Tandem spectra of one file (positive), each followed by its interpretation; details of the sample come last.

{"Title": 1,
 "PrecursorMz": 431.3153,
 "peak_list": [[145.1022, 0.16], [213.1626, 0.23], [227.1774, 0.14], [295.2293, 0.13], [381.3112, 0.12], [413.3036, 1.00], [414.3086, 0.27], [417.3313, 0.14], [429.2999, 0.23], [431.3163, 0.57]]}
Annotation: Composition C27H43O4+; not identified further. Elutes at 4.9 min.

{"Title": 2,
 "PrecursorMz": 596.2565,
 "peak_list": [[126.0209, 0.14], [235.1042, 0.17], [319.2447, 0.14, "C21H35S+"], [337.2517, 0.29, "C24H33O+"], [364.1543, 0.13], [462.2679, 1.00], [463.2718, 0.23], [464.2653, 0.16], [480.2796, 0.54], [498.2855, 0.68]]}
Annotation: Tentatively 3-Sulfocholyltaurine, CC(CCC(=O)NCCS(=O)(=O)O)C1CCC2C3C(O)CC4CC(OS(=O)(=O)O)CCC4(C)C3CC(O)C12C or a related isomer (C26H45NO10S2, [M+H]+). Confidence 0.51. Elutes at 5.1 min.
Candidates for C26H45NO10S2 [M+H]+, with the chance of each: 3-Sulfocholyltaurine, CC(CCC(=O)NCCS(=O)(=O)O)C1CCC2C3C(O)CC4CC(OS(=O)(=O)O)CCC4(C)C3CC(O)C12C (0.32) | CC(CCC(=O)NCCS(=O)(=O)O)C1CCC2C3C(OS(=O)(=O)O)CC4CC(O)CCC4(C)C3CC(O)C12C (0.07) | CC(CCC(=O)NCCS(=O)(=O)O)C1CCC2C3C(OS(=O)(=O)O)C(O)C4CC(O)CCC4(C)C3CCC12C (0.03) | something else (0.58)

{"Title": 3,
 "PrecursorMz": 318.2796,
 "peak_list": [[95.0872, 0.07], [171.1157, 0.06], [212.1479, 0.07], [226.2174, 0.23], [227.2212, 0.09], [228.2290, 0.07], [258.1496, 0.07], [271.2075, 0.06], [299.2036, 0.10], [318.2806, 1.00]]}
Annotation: Best ion formula, uncertain: C21H36NO+. Elutes at 5.0 min.

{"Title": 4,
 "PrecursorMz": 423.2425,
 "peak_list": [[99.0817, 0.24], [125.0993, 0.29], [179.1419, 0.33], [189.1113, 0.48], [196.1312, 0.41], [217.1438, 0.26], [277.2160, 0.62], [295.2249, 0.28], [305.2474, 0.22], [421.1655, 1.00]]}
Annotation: Unknown. Elutes at 5.0 min.

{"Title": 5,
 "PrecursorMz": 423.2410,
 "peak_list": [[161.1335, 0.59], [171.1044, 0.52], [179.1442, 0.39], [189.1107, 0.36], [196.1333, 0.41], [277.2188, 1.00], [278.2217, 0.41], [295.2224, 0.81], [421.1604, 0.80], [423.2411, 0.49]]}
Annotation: Not annotated. Elutes at 5.0 min.

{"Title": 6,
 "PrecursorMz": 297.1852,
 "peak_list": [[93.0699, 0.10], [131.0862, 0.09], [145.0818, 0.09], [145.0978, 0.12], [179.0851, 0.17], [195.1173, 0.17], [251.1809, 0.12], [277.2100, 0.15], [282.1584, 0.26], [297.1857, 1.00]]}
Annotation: Best ion formula, uncertain: C20H25O2+. Elutes at 5.0 min.

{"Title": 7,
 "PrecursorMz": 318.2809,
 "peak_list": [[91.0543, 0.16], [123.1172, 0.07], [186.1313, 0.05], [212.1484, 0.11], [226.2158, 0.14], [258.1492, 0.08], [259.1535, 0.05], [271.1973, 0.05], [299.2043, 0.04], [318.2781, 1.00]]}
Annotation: Best ion formula, uncertain: C21H36NO+. This scan alone may not settle the call. Elutes at 5.0 min.

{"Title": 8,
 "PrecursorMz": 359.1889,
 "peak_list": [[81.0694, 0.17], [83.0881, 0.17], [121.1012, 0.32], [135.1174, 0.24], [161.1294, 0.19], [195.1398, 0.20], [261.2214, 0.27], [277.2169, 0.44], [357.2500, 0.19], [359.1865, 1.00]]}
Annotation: Low-mass fragments fit 135.1174 C10H15+, 121.1012 C9H13+, 81.0694 C6H9+. Elutes at 4.9 min.

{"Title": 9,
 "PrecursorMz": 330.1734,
 "peak_list": [[141.1290, 0.13], [161.1314, 0.12], [208.1698, 0.29, "C13H22NO+ (loss of C3H6O3S)"], [209.1577, 0.30], [225.1302, 0.83, "C13H21OS+ (loss of C3H7NO3)"], [226.1796, 0.21, "C13H24NO2+ (loss of C3H4O2S)"], [266.1594, 0.11], [312.1626, 0.35, "C16H26NO3S+ (loss of H2O)"], [313.1442, 0.14], [330.1735, 1.00, "C16H28NO4S+ precursor"]]}
Annotation: Best ion formula, uncertain: C16H28NO4S+. This scan alone may not settle the call. Confidence 0.73. Elutes at 5.0 min.

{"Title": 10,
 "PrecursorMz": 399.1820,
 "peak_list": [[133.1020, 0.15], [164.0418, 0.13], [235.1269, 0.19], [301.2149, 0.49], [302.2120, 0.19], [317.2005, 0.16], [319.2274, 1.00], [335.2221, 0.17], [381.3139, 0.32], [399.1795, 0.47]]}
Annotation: Low-mass fragments fit 133.1020 C10H13+. Elutes at 5.0 min.

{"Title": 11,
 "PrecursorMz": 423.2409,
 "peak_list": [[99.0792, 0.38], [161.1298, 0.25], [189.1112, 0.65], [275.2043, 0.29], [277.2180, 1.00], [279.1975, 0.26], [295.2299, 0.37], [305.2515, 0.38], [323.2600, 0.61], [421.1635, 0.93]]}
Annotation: Best ion formula, uncertain: C20H39O7S+. Elutes at 5.0 min.

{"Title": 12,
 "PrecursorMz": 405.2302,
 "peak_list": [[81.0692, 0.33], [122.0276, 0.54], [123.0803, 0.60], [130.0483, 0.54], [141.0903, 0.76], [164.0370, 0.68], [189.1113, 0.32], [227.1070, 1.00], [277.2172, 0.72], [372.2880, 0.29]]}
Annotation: Low-mass fragments fit 81.0692 C6H9+. Elutes at 5.0 min.

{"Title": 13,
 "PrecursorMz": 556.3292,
 "peak_list": [[160.0462, 0.15], [211.1533, 0.13], [269.1902, 0.24, "C19H25O+"], [457.3306, 0.87, "C29H45O4+ (loss of H5NO3S)"], [458.3299, 0.30, "C25H48NO4S+ (loss of C4H2O3)"], [502.2992, 0.42, "C29H44NO4S+ (loss of 3 H2O)"], [520.3071, 1.00, "C29H46NO5S+ (loss of 2 H2O)"], [521.3152, 0.23, "C29H47NO5S+•"], [522.3204, 0.15], [553.2741, 0.14]]}
Annotation: Best ion formula, uncertain: C29H50NO7S+. Confidence 0.54. Elutes at 4.9 min.

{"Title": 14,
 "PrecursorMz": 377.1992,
 "peak_list": [[121.1022, 0.09], [123.0820, 0.08], [147.1201, 0.13], [162.0219, 0.26], [277.2160, 0.48, "C18H29O2+ (loss of C3HClN2)"], [295.2269, 0.12], [359.1897, 1.00, "C21H28ClN2O+ (loss of H2O)"], [360.1887, 0.13], [362.1422, 0.07], [377.1996, 0.15, "C21H30ClN2O2+ precursor"]]}
Annotation: Tentatively CNCC(O)c1ccc(Cl)c(C(=O)NCC23CC4CC(CC(C4)C2)C3)c1 (C21H29ClN2O2, [M+H]+). This scan alone may not settle the call. Confidence 0.60. Elutes at 4.9 min.
Candidates for C21H29ClN2O2 [M+H]+, with the chance of each: CNCC(O)c1ccc(Cl)c(C(=O)NCC23CC4CC(CC(C4)C2)C3)c1 (0.60) | something else (0.40)

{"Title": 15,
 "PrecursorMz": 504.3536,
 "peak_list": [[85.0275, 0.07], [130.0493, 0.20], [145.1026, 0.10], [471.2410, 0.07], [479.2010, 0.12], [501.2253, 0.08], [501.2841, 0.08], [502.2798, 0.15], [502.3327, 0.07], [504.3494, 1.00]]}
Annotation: Low-mass fragments fit 130.0493 C5H8NO3+, 85.0275 C4H5O2+. Elutes at 4.9 min.

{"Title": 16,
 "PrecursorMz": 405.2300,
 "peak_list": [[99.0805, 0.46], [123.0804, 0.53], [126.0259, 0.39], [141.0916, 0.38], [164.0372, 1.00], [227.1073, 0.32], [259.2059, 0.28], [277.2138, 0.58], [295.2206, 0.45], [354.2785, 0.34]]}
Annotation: Low-mass fragments fit 141.0916 C8H13O2+. Elutes at 5.0 min.

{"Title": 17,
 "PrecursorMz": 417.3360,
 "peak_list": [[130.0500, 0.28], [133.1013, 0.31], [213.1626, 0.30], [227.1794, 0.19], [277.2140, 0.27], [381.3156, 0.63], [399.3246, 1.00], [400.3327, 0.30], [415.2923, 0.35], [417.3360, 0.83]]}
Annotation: Composition C27H45O3+; not identified further. Elutes at 4.9 min.

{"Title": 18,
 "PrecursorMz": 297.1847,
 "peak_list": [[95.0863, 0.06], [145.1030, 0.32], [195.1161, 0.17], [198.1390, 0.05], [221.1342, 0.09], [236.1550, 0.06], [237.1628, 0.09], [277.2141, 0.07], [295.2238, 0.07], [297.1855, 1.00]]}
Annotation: Best ion formula, uncertain: C20H25O2+. Elutes at 5.0 min.

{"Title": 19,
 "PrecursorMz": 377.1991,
 "peak_list": [[93.0705, 0.05, "C7H9+"], [155.1031, 0.04], [162.0209, 0.04], [277.2161, 0.37, "C18H29O2+ (loss of C3HClN2)"], [278.2231, 0.07], [295.2262, 0.11], [359.1879, 1.00, "C21H28ClN2O+ (loss of H2O)"], [360.1911, 0.18], [361.1855, 0.07], [377.1979, 0.14, "C21H30ClN2O2+ precursor"]]}
Annotation: Tentatively CNCC(O)c1ccc(Cl)c(C(=O)NCC23CC4CC(CC(C4)C2)C3)c1 (C21H29ClN2O2, [M+H]+). This scan alone may not settle the call. Confidence 0.60. Elutes at 5.0 min.
Candidates for C21H29ClN2O2 [M+H]+, with the chance of each: CNCC(O)c1ccc(Cl)c(C(=O)NCC23CC4CC(CC(C4)C2)C3)c1 (0.60) | something else (0.40)

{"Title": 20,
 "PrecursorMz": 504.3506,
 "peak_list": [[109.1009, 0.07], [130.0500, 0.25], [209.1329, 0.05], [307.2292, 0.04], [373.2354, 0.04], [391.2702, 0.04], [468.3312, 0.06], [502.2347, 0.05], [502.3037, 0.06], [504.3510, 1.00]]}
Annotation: Precursor loses 2 H2O to 468.3312. Low-mass fragments fit 130.0500 C5H8NO3+, 109.1009 C8H13+. Elutes at 4.9 min.

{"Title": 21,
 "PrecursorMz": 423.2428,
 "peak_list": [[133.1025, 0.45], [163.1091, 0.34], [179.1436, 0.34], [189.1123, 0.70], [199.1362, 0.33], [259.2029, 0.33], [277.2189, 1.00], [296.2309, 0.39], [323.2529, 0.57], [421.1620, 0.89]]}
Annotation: Unknown. Elutes at 5.0 min.

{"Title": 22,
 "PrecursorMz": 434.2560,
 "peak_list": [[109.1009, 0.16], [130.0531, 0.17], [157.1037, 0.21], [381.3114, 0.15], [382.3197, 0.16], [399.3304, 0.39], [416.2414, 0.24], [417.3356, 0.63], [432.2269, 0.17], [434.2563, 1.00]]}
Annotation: Low-mass fragments fit 109.1009 C8H13+. Elutes at 5.0 min.

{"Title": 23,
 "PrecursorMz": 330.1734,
 "peak_list": [[122.0268, 0.10, "C3H8NO2S+"], [141.1268, 0.14, "C9H17O+ (loss of C7H11NO3S)"], [208.1683, 0.21, "C13H22NO+ (loss of C3H6O3S)"], [209.1530, 0.25, "C13H21O2+ (loss of C3H7NO2S)"], [225.1315, 0.36, "C13H21OS+ (loss of C3H7NO3)"], [283.1689, 0.07], [285.1886, 0.11], [312.1603, 0.18], [313.1626, 0.08], [330.1747, 1.00, "C16H28NO4S+ precursor"]]}
Annotation: Best ion formula, uncertain: C16H28NO4S+. Confidence 0.84. Elutes at 5.0 min.

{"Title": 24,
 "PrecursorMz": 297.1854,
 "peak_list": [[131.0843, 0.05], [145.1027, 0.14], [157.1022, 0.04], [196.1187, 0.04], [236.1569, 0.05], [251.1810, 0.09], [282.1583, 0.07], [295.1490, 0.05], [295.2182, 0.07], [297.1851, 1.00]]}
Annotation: Best ion formula, uncertain: C20H25O2+. Elutes at 5.0 min.

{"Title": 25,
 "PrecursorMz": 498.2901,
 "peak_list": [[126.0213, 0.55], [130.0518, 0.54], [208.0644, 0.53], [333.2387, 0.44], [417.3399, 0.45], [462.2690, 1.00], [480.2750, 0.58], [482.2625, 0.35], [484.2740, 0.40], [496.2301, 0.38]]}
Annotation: Best ion formula, uncertain: C26H44NO6S+. Elutes at 4.9 min.

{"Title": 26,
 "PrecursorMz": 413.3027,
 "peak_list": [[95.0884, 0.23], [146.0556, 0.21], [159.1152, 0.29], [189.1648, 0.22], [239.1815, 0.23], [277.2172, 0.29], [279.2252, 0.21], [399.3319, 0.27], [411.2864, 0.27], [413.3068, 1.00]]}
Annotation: Best ion formula, uncertain: C27H41O3+. Another ion of the same compound would help confirm this. Some main peaks are unassigned, so the spectrum may be mixed. Elutes at 4.9 min.

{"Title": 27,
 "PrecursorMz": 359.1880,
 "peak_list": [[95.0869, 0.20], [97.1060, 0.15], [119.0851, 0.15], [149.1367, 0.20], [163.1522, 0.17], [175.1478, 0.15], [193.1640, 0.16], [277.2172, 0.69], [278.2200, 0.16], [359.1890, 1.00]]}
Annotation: Low-mass fragments fit 119.0851 C9H11+. Elutes at 5.0 min.

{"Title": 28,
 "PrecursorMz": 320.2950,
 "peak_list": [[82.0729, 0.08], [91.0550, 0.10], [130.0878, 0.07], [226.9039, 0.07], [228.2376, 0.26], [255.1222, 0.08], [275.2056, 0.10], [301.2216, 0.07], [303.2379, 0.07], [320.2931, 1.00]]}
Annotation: Best ion formula, uncertain: C21H38NO+. Elutes at 4.9 min.

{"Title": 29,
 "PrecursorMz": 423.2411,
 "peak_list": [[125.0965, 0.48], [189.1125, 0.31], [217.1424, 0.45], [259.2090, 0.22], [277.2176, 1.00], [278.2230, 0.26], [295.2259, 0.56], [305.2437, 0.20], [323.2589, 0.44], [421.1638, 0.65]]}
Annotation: Low-mass fragments fit 125.0965 C8H13O+. Elutes at 5.0 min.

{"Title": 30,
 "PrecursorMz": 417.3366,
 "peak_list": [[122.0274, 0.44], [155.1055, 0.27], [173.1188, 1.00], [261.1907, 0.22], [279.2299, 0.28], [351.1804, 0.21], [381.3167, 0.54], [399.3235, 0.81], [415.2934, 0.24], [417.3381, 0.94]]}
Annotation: Composition C27H45O3+; not identified further. Elutes at 4.9 min.

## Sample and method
Organism: Mus musculus
Acquired on: maXis
Study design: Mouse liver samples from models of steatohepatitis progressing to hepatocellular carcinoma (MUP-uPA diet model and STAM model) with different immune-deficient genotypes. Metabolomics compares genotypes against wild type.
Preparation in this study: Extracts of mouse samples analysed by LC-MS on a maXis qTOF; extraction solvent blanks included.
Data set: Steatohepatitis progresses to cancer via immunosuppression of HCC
